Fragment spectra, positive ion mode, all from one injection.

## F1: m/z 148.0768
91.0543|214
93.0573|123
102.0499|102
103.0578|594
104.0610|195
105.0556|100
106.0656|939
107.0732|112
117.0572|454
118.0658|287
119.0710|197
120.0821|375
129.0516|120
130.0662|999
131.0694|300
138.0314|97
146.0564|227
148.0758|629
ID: Composition C9H10NO+; not identified further. This scan alone may not settle the call. Observed at 3.9 min.

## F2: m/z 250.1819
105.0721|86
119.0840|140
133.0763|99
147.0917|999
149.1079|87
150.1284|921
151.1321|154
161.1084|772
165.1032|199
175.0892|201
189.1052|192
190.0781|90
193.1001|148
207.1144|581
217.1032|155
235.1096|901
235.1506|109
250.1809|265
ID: Best ion formula, uncertain: C15H24NO2+. This scan alone may not settle the call. Some main peaks are unassigned, so the spectrum may be mixed. Observed at 3.7 min.

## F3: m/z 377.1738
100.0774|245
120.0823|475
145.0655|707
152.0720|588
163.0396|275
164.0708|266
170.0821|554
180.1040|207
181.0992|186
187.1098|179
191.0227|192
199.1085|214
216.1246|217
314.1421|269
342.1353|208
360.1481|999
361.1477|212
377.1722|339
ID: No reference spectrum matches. Formula: undetermined. Losses from the precursor: NH3 to 360.1481, H2O + NH3 to 342.1353. Observed at 3.9 min.

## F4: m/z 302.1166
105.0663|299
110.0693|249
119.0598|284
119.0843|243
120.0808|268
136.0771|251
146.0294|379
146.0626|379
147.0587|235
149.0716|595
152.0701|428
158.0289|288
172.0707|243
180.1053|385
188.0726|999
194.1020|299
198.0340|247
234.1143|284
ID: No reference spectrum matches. Ranked ion formulas (unconfirmed): C12H20N3O4S+ (score 0.46, explains 72%). Low-mass fragments fit 120.0808 C8H10N+, 119.0598 C7H7N2+. Observed at 3.8 min.

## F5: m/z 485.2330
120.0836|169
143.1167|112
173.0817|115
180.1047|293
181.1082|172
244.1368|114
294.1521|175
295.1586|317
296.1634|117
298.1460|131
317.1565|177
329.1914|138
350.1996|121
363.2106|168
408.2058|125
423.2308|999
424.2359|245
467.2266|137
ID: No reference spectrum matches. Formula: undetermined. Observed at 3.6 min.

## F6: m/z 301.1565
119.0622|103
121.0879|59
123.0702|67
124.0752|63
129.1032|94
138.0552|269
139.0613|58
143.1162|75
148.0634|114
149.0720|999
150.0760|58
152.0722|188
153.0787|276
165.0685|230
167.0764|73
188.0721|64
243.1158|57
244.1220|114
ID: Best ion formula, uncertain: C17H21N2O3+. This scan alone may not settle the call. Observed at 3.7 min.

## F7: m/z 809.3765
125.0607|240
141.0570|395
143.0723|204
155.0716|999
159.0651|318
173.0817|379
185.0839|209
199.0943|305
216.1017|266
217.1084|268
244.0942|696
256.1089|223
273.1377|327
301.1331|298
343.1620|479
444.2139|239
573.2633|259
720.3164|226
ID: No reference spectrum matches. Formula: undetermined. Low-mass fragments fit 125.0607 C7H9O2+. Observed at 3.7 min.

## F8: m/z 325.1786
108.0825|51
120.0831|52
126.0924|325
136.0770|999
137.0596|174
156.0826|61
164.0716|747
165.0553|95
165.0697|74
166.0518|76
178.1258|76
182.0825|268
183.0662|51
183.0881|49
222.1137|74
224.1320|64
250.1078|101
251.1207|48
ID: Best ion formula, uncertain: C19H26NaO3+. Another ion of the same compound would help confirm this. Some main peaks are unassigned, so the spectrum may be mixed. Observed at 3.8 min.

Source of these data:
Listed for the study as a whole: Homo sapiens, Rattus norvegicus
Acquired on: maXis
Preparation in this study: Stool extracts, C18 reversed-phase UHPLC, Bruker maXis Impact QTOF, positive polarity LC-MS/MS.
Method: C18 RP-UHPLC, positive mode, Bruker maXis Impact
Material: stool
Study: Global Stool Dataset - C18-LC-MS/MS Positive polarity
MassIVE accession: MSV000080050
